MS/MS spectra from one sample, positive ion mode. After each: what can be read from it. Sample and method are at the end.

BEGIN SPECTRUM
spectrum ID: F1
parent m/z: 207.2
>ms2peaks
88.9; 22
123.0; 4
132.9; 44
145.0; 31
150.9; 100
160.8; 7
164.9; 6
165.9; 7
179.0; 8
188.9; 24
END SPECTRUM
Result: Ion formula probably C10H23O4+. The call may need more than this one scan. Eluted at 442 s. Collision energy 35.

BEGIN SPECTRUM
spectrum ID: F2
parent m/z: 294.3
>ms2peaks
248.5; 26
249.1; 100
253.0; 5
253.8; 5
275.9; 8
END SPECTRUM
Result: Ion formula probably C15H36NO4+. The call may need more than this one scan. Eluted at 471 s. Collision energy 35.

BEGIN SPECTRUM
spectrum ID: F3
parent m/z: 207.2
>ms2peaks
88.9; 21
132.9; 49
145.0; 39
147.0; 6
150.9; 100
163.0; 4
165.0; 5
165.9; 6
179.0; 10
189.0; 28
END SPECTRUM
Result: Ion formula probably C10H23O4+. The call may need more than this one scan. Eluted at 477 s. Collision energy 35.

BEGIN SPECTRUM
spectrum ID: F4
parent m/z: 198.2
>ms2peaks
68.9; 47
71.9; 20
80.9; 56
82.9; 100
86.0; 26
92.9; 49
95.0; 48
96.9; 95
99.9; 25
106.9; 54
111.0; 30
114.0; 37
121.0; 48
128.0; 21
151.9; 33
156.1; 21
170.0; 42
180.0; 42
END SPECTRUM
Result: Ion formula probably C12H24NO+. The call may need more than this one scan. Eluted at 502 s. Collision energy 35.

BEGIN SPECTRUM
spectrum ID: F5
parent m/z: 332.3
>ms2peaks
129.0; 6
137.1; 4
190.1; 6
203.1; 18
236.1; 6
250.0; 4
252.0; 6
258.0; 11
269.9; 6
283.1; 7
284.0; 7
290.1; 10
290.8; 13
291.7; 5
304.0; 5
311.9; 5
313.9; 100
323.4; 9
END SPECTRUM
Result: Ion formula probably C18H38NO4+. The call may need more than this one scan. Eluted at 515 s. Collision energy 35.

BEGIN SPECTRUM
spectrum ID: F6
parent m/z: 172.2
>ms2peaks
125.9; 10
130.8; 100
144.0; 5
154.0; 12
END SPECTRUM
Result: Ion formula probably C10H22NO+. The call may need more than this one scan. Eluted at 532 s. Collision energy 35.

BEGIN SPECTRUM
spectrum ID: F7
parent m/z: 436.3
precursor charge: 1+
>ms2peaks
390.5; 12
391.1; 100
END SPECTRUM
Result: Ion formula probably C26H46NO4+. The call may need more than this one scan. Eluted at 548 s. Collision energy 35.

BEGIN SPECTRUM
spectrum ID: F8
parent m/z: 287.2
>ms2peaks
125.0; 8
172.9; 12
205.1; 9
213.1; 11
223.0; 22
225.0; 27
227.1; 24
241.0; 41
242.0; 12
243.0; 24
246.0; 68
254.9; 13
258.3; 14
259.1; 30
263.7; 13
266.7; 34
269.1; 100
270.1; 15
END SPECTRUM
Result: Ion formula probably C16H31O4+. The call may need more than this one scan. Eluted at 551 s. Collision energy 35.

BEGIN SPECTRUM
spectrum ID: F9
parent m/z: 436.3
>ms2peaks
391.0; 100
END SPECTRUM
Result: Ion formula probably C26H46NO4+. The call may need more than this one scan. Eluted at 607 s. Collision energy 35.

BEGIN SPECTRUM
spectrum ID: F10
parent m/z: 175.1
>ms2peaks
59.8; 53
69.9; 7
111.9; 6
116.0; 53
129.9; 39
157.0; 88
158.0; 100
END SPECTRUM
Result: Ion formula probably C6H15N4O2+. The call may need more than this one scan. Eluted at 681 s. Collision energy 35.

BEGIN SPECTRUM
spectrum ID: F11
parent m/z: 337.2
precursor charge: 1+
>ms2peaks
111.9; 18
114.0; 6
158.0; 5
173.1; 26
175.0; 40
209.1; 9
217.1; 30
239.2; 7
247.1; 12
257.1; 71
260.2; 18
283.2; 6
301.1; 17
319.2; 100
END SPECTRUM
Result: Ion formula probably C12H25N4O7+. The call may need more than this one scan. Eluted at 688 s. Collision energy 35.

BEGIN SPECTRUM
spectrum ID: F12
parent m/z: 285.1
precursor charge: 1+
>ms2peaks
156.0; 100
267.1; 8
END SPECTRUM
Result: Ion formula probably C11H17N4O5+. The call may need more than this one scan. Eluted at 699 s. Collision energy 35.

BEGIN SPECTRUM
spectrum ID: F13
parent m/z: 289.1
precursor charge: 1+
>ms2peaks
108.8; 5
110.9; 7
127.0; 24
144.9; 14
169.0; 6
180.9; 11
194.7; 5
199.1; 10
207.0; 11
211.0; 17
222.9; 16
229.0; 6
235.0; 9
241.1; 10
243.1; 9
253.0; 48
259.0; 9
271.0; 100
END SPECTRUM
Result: Ion formula probably C12H17O8+. The call may need more than this one scan. Eluted at 749 s. Collision energy 35.

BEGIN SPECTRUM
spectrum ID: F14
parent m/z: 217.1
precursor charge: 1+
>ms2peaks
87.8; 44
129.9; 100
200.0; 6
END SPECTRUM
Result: Ion formula probably C8H13N2O5+. The call may need more than this one scan. Eluted at 853 s. Collision energy 35.

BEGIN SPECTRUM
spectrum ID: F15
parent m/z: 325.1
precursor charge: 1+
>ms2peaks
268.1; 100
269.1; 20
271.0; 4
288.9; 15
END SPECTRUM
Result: Ion formula probably C12H21O10+. The call may need more than this one scan. Eluted at 968 s. Collision energy 35.

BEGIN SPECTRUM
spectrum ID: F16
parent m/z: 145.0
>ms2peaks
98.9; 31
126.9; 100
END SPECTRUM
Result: Ion formula probably C6H9O4+. The call may need more than this one scan. Eluted at 981 s. Collision energy 35.

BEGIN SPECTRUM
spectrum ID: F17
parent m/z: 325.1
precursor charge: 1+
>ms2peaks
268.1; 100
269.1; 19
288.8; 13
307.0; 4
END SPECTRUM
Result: Ion formula probably C12H21O10+. The call may need more than this one scan. Eluted at 991 s. Collision energy 35.

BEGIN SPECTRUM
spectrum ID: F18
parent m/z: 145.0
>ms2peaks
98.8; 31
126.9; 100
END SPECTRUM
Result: Ion formula probably C6H9O4+. The call may need more than this one scan. Eluted at 1012 s. Collision energy 35.

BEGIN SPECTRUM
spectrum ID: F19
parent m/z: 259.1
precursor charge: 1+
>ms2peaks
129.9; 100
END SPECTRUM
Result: Ion formula probably C10H15N2O6+. The call may need more than this one scan. Eluted at 1035 s. Collision energy 35.

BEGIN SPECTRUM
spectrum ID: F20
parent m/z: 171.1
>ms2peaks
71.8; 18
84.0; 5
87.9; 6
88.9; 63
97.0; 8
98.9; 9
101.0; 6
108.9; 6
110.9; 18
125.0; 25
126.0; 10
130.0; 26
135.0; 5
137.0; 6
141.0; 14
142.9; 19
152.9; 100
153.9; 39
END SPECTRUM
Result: Ion formula probably C7H11N2O3+. The call may need more than this one scan. Eluted at 1070 s. Collision energy 35.

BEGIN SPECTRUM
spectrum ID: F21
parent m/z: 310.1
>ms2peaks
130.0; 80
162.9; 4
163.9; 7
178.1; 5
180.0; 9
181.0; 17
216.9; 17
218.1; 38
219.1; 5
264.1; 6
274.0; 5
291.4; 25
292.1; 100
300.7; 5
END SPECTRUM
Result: Ion formula probably C11H20NO9+. The call may need more than this one scan. Eluted at 1071 s. Collision energy 35.

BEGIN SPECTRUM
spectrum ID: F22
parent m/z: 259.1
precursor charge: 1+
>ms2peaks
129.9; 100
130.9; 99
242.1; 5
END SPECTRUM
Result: Ion formula probably C10H15N2O6+. The call may need more than this one scan. Eluted at 1084 s. Collision energy 35.

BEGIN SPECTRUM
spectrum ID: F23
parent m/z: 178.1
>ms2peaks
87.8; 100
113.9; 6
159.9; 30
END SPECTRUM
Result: Ion formula probably C6H12NO3S+. The call may need more than this one scan. Eluted at 1088 s. Collision energy 35.

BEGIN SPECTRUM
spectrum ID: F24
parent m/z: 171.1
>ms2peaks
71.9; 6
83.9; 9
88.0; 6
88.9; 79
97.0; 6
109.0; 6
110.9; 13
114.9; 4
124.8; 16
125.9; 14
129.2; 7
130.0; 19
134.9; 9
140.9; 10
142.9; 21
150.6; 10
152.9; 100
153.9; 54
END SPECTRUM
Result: Ion formula probably C7H11N2O3+. The call may need more than this one scan. Eluted at 1097 s. Collision energy 35.

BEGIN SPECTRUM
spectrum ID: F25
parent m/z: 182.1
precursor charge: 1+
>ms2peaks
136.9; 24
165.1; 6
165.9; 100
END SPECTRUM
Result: Ion formula probably C9H12NO3+. The call may need more than this one scan. Eluted at 1140 s. Collision energy 35.

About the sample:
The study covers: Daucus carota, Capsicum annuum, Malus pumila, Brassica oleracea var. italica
Acquired on: LTQ-FT (Thermo Fisher Scientific)
Sample metadata: isolate: KDRI2022_SE62_KP012; tissue: peeled bulb; organism: Allium cepa
Study: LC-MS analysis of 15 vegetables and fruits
